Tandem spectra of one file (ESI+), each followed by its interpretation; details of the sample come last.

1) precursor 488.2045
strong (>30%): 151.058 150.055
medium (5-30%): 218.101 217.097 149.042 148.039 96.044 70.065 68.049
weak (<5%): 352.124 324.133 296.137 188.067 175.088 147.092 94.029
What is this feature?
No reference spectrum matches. No formula scored well. By mass alone: 96.044 C5H6NO+, 70.065 C4H8N+, 68.049 C4H6N+. It comes off at 665 s.

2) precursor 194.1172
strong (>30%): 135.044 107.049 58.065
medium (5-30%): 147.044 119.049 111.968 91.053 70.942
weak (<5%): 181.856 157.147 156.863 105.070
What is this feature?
Fragment formulas: 135.044 C8H7O2+, 107.049 C7H7O+, 58.065 C3H8N+. [M]+ of C11H16NO2; a weak lead is (4-carboxyphenyl)methyl-trimethylazanium, C[N+](C)(C)Cc1ccc(C(=O)O)cc1 or something close to it. It comes off at 666 s.
Possible structures for C11H16NO2 [M]+ (probability): (4-carboxyphenyl)methyl-trimethylazanium, C[N+](C)(C)Cc1ccc(C(=O)O)cc1 0.47; (3-carboxyphenyl)methyl-trimethylazanium, C[N+](C)(C)Cc1cccc(C(=O)O)c1 0.06; something else 0.47

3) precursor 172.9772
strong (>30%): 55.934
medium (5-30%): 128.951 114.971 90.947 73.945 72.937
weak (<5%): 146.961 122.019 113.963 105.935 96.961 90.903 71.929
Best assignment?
Reads as inorganic or metal-containing ion. It comes off at 667 s.

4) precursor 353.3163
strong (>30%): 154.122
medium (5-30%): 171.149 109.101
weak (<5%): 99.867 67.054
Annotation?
Likely formula C21H40N2O2 ([M+H]+, ion C21H41N2O2+). It comes off at 668 s.

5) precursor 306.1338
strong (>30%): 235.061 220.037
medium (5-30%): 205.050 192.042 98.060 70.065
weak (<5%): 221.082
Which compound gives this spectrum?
[M+H]+ of C16H19NO5; a weak lead is COc1c(C=CC(=O)N2CCCC2)cc2c(c1OC)OCO2 or something close to it. It comes off at 668 s.
Possible structures for C16H19NO5 [M+H]+ (probability): COc1c(C=CC(=O)N2CCCC2)cc2c(c1OC)OCO2 0.29; COc1cc(C=CC(=O)N2CCCC2)c(OC)c2c1OCO2 0.29; something else 0.42

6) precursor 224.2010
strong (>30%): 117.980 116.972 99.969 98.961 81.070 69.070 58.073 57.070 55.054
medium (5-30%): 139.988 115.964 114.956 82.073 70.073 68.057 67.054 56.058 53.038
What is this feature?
Assigned ions: 81.070 C6H9+, 57.070 C4H9+, 55.054 C4H7+. The ion is C14H26NO+. Much of the strong signal is not assigned to this ion. It comes off at 670 s.

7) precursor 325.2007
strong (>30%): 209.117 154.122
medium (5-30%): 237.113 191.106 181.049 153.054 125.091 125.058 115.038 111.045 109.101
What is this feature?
Likely formula C18H28O5 ([M+H]+, ion C18H29O5+). It comes off at 672 s.

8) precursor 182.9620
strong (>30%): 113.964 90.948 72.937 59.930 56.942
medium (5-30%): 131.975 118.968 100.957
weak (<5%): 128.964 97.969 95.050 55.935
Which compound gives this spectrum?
Reads as inorganic or metal-containing ion. It comes off at 673 s.

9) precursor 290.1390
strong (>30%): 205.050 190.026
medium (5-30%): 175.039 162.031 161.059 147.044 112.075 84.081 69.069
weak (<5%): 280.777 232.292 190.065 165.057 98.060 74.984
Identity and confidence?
[M+H]+ of C16H19NO4; a weak lead is COc1cc2c(cc1C=CC(=O)N1CCCCC1)OCO2 or something close to it. It comes off at 675 s.
Possible structures for C16H19NO4 [M+H]+ (probability): COc1cc2c(cc1C=CC(=O)N1CCCCC1)OCO2 0.40; COc1cc(C=CC(=O)N2CCCCC2)cc2c1OCO2 0.04; something else 0.56

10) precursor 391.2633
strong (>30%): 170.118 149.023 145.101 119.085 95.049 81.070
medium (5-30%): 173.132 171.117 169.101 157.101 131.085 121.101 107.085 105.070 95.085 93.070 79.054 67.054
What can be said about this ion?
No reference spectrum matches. Ranked ion formulas (unconfirmed): C19H39N2O4S+ (score 0.25, explains 100%). By mass alone: 170.118 C9H16NO2+, 157.101 C12H13+, 145.101 C11H13+, 119.085 C9H11+, 105.070 C8H9+, 95.049 C6H7O+, 93.070 C7H9+, 81.070 C6H9+. It comes off at 677 s.

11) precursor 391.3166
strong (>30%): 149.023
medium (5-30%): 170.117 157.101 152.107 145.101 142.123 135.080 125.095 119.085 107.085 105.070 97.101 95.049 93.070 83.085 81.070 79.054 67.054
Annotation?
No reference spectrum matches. No formula scored well. By mass alone: 170.117 C9H16NO2+, 152.107 C9H14NO+, 145.101 C11H13+, 135.080 C9H11O+, 119.085 C9H11+, 107.085 C8H11+, 105.070 C8H9+, 81.070 C6H9+. It comes off at 677 s.

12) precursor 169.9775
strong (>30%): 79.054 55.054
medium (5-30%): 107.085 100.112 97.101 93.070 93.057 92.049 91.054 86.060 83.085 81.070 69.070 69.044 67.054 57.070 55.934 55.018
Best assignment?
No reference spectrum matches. No formula scored well. It comes off at 678 s.

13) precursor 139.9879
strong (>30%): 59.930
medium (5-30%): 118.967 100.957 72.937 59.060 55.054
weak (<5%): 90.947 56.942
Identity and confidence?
Reads as inorganic or metal-containing ion. It comes off at 678 s.

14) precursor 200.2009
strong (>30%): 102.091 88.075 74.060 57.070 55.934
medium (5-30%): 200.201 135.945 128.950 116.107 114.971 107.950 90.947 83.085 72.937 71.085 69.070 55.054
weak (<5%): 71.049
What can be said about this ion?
[M+H]+ of C12H25NO; a weak lead is Dodecanamide, CCCCCCCCCCCC(N)=O or something close to it. It comes off at 680 s.
Possible structures for C12H25NO [M+H]+ (probability): Dodecanamide, CCCCCCCCCCCC(N)=O 0.42; something else 0.58

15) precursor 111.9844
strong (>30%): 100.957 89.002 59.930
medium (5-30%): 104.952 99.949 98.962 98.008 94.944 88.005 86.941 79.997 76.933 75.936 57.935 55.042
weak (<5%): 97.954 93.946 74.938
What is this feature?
Reads as inorganic or metal-containing ion. It comes off at 681 s.

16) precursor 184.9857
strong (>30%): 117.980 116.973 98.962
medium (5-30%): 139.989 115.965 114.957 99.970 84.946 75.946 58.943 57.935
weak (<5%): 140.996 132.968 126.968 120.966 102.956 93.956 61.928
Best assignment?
Reads as inorganic or metal-containing ion. It comes off at 683 s.

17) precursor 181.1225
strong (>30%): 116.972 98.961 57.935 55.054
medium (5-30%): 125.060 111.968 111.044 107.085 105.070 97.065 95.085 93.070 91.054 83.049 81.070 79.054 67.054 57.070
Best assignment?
Likely formula C11H16O2 ([M+H]+, ion C11H17O2+). Much of the strong signal is not assigned to this ion. It comes off at 684 s.

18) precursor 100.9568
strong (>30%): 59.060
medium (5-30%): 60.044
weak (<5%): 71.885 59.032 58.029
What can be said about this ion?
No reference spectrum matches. No formula scored well. It comes off at 685 s.

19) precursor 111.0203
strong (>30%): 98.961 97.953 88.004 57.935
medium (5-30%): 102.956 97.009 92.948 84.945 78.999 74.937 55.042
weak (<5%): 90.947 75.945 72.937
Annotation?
Reads as inorganic or metal-containing ion. It comes off at 685 s.

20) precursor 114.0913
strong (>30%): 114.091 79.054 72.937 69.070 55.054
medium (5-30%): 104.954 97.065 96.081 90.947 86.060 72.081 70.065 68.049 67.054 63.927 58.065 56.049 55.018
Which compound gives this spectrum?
Fragments: 79.054 C6H7+, 69.070 C5H9+, 55.054 C4H7+. Likely formula C6H11NO ([M+H]+, ion C6H12NO+). It comes off at 686 s.
Possible structures (probability): Caprolactam, OC1=NCCCCC1 as [M+H]+ 0.12; Aminocaproic acid, NCCCCCC(=O)O as [M+H-H2O]+ 0.04; Leucine, CC(C)CC(N)C(=O)O as [M+H-H2O]+ 0.04; 3-iminohexan-2-one, CCCC(=N)C(C)=O as [M+H]+ 0.03; something else 0.77

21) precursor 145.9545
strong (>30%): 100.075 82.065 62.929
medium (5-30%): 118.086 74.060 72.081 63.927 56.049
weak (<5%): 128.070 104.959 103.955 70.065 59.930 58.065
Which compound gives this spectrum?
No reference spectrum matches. No formula scored well. It comes off at 686 s.

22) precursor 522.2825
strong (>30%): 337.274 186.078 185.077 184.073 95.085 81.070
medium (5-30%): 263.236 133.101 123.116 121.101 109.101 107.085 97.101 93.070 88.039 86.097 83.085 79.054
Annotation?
Tentatively the lipid LPS 18:2 (C24H44NO9P, [M+H]+). It comes off at 689 s.

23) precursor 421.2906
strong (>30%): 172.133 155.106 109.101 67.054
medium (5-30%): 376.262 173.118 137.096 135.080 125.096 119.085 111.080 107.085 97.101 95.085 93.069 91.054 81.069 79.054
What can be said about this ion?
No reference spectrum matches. Ranked ion formulas (unconfirmed): C20H41N2O7+ (score 0.55, explains 97%). Assuming C20H41N2O7+: main product ions: 155.106 C9H15O2+, 109.101 C8H13+, 67.054 C5H7+. It comes off at 695 s.

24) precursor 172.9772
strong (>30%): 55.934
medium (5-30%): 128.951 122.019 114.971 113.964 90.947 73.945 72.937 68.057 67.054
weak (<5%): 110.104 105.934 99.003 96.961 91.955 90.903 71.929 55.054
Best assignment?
Reads as inorganic or metal-containing ion. It comes off at 696 s.

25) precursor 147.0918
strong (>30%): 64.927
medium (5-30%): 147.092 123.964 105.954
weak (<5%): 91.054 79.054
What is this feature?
The ion is C9H11N2+. This scan alone may not settle the call. Much of the strong signal is not assigned to this ion. It comes off at 698 s.

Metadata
Organism or sample type: Piper
Acquired on: Orbitrap ID-X
Preparation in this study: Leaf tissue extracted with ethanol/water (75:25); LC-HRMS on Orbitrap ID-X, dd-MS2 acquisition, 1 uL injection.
Material: leaf
Extract: ethanol/water 75:25
Method: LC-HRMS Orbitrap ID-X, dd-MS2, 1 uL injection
Dataset: Piper Plants LC-HRMS Screening
Tags: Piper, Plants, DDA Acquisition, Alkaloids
